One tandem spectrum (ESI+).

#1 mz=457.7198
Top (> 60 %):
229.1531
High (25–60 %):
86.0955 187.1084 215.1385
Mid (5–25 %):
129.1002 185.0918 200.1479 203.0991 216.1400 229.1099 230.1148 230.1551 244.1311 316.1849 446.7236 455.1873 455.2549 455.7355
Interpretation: By mass alone: 86.0955 C5H12N+. RT = 123 s

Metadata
Organism: Mus musculus
Instrument: maXis
Extract: ethanol-water (9:1)
Method: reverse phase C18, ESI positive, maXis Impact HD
Health: HCC
Material: feces
Treatment: high-fat diet
Antibiotics: none
Time: 11 months
Strain: C57Bl/6
Title: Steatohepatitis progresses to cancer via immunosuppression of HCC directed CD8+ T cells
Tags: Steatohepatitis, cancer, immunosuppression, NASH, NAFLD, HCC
